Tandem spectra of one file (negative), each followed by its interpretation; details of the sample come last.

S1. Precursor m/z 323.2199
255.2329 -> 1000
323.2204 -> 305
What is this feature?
C17H32NaO4-; most likely C17H34O4 as [M+Na-2H]-. No structure assigned. Likely class: Fatty Acyls. This ion alone may not settle the call. Observed at 2.3 min. Collision energy 30.
Fragment ions: m/z 255.2329 C16H31O2- loss of CHNaO2; m/z 323.2204 C17H32NaO4- (precursor)

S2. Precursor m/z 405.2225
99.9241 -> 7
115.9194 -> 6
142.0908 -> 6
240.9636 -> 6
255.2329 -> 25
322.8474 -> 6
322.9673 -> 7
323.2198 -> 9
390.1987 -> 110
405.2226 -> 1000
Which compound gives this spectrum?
Candidate ion formulas, none certain: C22H33N2O3S- (score 0.11, explains 46%). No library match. Observed at 2.3 min. Collision energy 30.

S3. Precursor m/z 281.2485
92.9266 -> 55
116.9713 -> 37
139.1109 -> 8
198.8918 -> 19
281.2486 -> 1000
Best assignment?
Best ion formula, uncertain: C18H33O2-. Observed at 2.3 min. Collision energy 30.

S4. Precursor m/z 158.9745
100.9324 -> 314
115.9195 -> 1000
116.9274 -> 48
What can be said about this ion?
Likely inorganic or metal-containing ion. Observed at 2.3 min. Collision energy 30.

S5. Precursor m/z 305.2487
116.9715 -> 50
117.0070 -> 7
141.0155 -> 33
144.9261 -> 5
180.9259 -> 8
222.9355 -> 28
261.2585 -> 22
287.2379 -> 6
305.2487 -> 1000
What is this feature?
The ion is C20H33O2-. Observed at 2.3 min. Collision energy 30.

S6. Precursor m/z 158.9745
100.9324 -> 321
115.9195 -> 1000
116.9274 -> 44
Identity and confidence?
Likely inorganic or metal-containing ion. Observed at 2.3 min. Collision energy 30.

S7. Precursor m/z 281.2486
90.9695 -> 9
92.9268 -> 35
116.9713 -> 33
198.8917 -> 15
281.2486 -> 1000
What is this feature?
Best ion formula, uncertain: C18H33O2-. Observed at 2.3 min. Collision energy 30.

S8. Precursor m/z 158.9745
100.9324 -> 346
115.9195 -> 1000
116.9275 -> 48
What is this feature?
Likely inorganic or metal-containing ion. Observed at 2.4 min. Collision energy 30.

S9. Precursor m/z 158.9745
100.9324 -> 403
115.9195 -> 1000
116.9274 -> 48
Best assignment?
Likely inorganic or metal-containing ion. Observed at 2.4 min. Collision energy 30.

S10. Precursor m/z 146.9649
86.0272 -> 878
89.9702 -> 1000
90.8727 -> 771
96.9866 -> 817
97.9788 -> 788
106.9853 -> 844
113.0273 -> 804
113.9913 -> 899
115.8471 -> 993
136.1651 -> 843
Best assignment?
Likely inorganic or metal-containing ion. Observed at 2.5 min. Collision energy 30.

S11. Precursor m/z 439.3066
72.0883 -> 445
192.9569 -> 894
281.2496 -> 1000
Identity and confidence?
The ion is C25H43O6-. A better scan would help confirm this. Observed at 2.5 min. Collision energy 30.

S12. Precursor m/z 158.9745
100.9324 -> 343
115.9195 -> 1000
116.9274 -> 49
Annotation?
Likely inorganic or metal-containing ion. Observed at 2.5 min. Collision energy 30.

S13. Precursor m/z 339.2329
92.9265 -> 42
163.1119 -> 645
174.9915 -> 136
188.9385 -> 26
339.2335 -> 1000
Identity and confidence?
[M-H]- of C23H32O2; a weak lead is 2,2`-Methylenebis(6-tert-butyl-p-cresol), Cc1cc(Cc2cc(C)cc(C(C)(C)C)c2O)c(O)c(C(C)(C)C)c1 or something close to it. Likely class: Benzene and substituted derivatives. A better scan would help confirm this. Observed at 2.5 min. Collision energy 30.
Possible structures for C23H32O2 [M-H]- (probability): 2,2`-Methylenebis(6-tert-butyl-p-cresol), Cc1cc(Cc2cc(C)cc(C(C)(C)C)c2O)c(O)c(C(C)(C)C)c1, p=0.37; other, p=0.63
Fragment ions: m/z 163.1119 C11H15O- loss of C12H16O; m/z 339.2335 C23H31O2- (precursor)

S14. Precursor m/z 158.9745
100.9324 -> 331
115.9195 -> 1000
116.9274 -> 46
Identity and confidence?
Likely inorganic or metal-containing ion. Observed at 2.5 min. Collision energy 30.

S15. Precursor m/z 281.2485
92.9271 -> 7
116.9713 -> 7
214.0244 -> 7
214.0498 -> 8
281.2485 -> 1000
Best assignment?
Likely inorganic or metal-containing ion. A better scan would help confirm this. Observed at 2.5 min. Collision energy 30.

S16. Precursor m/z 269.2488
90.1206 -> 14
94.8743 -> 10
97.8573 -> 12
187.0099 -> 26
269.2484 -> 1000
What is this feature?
Best ion formula, uncertain: C17H33O2-. Observed at 2.6 min. Collision energy 30.

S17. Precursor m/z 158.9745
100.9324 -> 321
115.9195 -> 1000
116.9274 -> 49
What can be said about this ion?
Likely inorganic or metal-containing ion. Observed at 2.6 min. Collision energy 30.

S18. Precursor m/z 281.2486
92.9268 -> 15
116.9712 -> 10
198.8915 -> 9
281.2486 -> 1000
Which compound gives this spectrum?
Best ion formula, uncertain: C18H33O2-. Observed at 2.6 min. Collision energy 30.

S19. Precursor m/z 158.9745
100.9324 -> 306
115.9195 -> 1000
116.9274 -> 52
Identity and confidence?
Likely inorganic or metal-containing ion. Observed at 2.6 min. Collision energy 30.

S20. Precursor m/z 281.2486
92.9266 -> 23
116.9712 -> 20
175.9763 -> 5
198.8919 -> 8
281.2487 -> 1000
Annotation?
Best ion formula, uncertain: C18H33O2-. Observed at 2.6 min. Collision energy 30.

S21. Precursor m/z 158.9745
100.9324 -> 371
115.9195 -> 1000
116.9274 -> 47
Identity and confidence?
Likely inorganic or metal-containing ion. Observed at 2.7 min. Collision energy 30.

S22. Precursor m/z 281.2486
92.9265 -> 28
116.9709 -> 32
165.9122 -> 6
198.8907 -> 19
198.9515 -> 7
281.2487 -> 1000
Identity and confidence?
Likely inorganic or metal-containing ion. Observed at 2.7 min. Collision energy 30.

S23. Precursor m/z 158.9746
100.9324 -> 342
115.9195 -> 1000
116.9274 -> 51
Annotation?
Likely inorganic or metal-containing ion. Observed at 2.7 min. Collision energy 30.

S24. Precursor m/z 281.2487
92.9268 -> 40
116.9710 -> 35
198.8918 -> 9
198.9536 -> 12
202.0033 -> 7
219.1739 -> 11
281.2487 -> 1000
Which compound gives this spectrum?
Likely inorganic or metal-containing ion. Observed at 2.7 min. Collision energy 30.

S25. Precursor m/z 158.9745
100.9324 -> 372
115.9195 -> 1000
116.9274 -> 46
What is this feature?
Likely inorganic or metal-containing ion. Observed at 2.7 min. Collision energy 30.

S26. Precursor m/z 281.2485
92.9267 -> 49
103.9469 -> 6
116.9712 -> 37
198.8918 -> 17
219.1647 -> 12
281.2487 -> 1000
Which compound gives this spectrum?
Likely inorganic or metal-containing ion. A better scan would help confirm this. Observed at 2.7 min. Collision energy 30.

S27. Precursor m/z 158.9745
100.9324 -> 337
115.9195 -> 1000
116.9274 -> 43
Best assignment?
Likely inorganic or metal-containing ion. Observed at 2.8 min. Collision energy 30.

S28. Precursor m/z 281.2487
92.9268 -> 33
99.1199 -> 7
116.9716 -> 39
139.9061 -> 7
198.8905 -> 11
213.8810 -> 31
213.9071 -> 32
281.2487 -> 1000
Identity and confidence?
Likely inorganic or metal-containing ion. A better scan would help confirm this. Observed at 2.8 min. Collision energy 30.

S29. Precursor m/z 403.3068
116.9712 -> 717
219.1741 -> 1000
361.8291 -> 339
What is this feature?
Best ion formula, uncertain: C22H43O6-. Observed at 2.8 min. Collision energy 30.

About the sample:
Source: Homo sapiens
Mass spectrometer: Thermo Q Exactive HF hybrid Orbitrap
Preparation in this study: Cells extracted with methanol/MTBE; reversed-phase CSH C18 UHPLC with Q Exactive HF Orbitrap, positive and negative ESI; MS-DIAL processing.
This injection: mass range: lowmz; material: iPSC-derived cardiomyocytes; treatment: fatty acid supplementation; time: 6 days; method: reversed phase C18, negative mode; genotype: HADHA mutant
Project: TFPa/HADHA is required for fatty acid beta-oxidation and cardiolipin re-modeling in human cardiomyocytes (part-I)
